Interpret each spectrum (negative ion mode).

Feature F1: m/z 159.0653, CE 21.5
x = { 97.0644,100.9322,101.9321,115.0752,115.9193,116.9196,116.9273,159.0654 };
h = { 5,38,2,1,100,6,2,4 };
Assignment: Likely inorganic or metal-containing ion. The spectrum may be mixed. Retention time: 37.5 min.

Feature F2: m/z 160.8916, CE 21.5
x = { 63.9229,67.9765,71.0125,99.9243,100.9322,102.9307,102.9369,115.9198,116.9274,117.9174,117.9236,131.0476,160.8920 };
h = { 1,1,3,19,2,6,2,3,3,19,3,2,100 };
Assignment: Likely inorganic or metal-containing ion. The spectrum may be mixed. Retention time: 37.5 min.

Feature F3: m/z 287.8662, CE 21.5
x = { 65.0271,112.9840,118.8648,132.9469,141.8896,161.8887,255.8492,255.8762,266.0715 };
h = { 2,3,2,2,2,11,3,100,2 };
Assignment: Likely inorganic or metal-containing ion. This scan alone may not settle the call. Retention time: 37.5 min.

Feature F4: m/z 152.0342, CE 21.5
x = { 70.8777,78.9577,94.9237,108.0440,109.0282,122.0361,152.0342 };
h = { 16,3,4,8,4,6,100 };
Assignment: Neutral losses: HNCO to 109.0282, CO2 to 108.0440. Formula: undetermined. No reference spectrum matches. Retention time: 37.5 min.

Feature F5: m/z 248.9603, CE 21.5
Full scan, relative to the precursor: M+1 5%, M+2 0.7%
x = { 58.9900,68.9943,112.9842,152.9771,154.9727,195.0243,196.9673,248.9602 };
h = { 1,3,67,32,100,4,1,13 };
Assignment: Likely inorganic or metal-containing ion. Retention time: 37.5 min.

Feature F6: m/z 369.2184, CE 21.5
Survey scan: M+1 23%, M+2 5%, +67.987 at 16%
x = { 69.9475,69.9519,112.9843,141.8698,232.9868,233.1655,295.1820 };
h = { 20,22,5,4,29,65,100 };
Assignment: Candidate ion formulas, none certain: C22H29N2O3- (49% of fragment height). The first would be C22H30N2O3 as [M-H]-. Assuming C22H29N2O3-: fragments: 295.1820 C19H23N2O-, 233.1655 C14H21N2O-. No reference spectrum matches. Retention time: 37.5 min.

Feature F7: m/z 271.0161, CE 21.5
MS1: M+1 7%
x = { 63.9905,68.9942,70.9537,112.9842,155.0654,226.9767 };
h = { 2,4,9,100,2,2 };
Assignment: Likely inorganic or metal-containing ion. Retention time: 37.5 min.

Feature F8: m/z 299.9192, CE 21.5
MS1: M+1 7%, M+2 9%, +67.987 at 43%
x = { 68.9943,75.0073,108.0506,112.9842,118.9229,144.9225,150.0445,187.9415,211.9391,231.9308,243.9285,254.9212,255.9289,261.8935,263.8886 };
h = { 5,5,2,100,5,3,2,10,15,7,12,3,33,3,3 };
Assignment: Likely inorganic or metal-containing ion. Retention time: 37.5 min.

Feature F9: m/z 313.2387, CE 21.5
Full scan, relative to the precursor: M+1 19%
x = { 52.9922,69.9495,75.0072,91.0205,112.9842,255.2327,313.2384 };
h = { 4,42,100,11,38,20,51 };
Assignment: Ion C18H33O4-, likely [M-H]- of C18H34O4; structure open. Much of the strong signal is not assigned to this ion. Retention time: 37.5 min.

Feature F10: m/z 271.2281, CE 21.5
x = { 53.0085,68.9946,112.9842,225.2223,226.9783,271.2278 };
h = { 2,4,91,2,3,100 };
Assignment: Best ion formula, uncertain: C16H31O3-. This scan alone may not settle the call. The spectrum may be mixed. Retention time: 37.5 min.

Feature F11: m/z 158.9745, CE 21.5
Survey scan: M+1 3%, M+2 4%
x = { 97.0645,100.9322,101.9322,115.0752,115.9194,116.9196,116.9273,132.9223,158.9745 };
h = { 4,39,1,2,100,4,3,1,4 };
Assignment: Likely inorganic or metal-containing ion. Retention time: 37.5 min.

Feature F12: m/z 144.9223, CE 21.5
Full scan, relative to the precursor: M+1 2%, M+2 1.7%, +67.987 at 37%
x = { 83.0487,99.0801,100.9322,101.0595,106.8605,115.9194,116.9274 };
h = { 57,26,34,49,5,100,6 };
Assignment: Likely inorganic or metal-containing ion. Retention time: 37.5 min.

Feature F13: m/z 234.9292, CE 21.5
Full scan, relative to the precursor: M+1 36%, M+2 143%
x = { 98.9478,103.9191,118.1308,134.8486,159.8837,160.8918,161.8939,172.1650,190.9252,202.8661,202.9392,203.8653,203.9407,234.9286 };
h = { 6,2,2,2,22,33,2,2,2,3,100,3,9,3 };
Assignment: Likely inorganic or metal-containing ion. Retention time: 37.5 min.

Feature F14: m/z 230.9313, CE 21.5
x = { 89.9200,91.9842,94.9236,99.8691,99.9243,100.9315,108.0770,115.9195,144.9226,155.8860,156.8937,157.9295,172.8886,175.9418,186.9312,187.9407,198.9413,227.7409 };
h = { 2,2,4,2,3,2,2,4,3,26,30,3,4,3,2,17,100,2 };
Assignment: Likely inorganic or metal-containing ion. Retention time: 37.5 min.

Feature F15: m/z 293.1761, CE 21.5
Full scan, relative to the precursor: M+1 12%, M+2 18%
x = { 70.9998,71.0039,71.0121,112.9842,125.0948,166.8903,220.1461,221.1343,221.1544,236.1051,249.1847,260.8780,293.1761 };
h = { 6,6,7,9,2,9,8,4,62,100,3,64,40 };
ann = ["","","","","","","","","C14H21O2- (C3H4O2 lost)","C13H16O4-•","","","precursor"]
Assignment: Best ion formula, uncertain: C17H25O4-. The call may need more than this one scan. Retention time: 37.5 min.

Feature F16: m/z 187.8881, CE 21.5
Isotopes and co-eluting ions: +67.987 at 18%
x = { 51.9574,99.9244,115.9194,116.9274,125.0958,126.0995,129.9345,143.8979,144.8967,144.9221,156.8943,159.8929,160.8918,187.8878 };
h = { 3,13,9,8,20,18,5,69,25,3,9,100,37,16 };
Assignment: Likely inorganic or metal-containing ion. Retention time: 37.5 min.

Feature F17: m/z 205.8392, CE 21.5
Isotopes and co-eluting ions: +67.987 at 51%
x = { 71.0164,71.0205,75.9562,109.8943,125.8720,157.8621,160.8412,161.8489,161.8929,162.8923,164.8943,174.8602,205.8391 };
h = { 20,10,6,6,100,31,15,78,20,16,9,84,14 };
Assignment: Likely inorganic or metal-containing ion. Retention time: 37.5 min.

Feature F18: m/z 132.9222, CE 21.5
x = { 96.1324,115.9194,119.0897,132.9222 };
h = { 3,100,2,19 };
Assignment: Likely inorganic or metal-containing ion. This scan alone may not settle the call. Retention time: 37.5 min.

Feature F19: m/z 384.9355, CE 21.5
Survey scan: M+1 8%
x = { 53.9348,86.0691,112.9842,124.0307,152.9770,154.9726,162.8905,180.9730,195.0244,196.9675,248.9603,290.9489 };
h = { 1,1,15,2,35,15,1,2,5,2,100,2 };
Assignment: Likely inorganic or metal-containing ion. Retention time: 37.6 min.

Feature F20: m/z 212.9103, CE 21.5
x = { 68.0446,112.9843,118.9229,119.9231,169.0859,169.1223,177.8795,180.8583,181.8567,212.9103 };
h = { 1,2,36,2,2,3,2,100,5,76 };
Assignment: Likely inorganic or metal-containing ion. The spectrum may be mixed. Retention time: 37.6 min.

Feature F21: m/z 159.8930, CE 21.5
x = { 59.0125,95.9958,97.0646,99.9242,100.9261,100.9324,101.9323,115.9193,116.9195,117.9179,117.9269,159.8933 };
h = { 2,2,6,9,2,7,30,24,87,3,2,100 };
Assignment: Likely inorganic or metal-containing ion. The spectrum may be mixed. Retention time: 37.6 min.

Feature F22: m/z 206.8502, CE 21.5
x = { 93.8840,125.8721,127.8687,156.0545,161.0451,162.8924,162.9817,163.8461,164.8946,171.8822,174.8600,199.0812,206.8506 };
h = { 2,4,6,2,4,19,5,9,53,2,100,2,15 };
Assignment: Likely inorganic or metal-containing ion. The spectrum may be mixed. Retention time: 37.6 min.

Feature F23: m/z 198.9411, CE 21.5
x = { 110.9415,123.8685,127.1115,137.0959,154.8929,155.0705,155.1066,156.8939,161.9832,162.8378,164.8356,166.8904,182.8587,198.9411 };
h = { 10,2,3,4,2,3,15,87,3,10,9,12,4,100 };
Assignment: Likely inorganic or metal-containing ion. The spectrum may be mixed. Retention time: 37.6 min.

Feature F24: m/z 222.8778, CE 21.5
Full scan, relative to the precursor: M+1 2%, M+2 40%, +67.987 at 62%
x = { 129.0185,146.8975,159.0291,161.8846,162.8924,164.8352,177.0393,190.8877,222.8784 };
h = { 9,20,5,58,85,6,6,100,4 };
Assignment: Likely inorganic or metal-containing ion. Retention time: 37.6 min.

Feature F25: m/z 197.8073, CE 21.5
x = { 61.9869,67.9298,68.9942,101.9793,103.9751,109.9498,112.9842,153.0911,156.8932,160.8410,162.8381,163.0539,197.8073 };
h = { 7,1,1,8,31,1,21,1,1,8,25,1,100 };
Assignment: Likely inorganic or metal-containing ion. Retention time: 37.6 min.

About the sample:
Sample origin: Solanum lycopersicum
Instrument: Thermo Q Exactive Plus Orbitrap
This injection: extract: isopropanol/chloroform/methanol lipid extraction; method: C30 reversed phase, negative mode; material: roots; treatment: hypoxia (48 h waterlogging); strain: Moneymaker; chromatography: Reversed phase; Thermo Accucore C30 (150 x 2.1mm,2.6um)
Project: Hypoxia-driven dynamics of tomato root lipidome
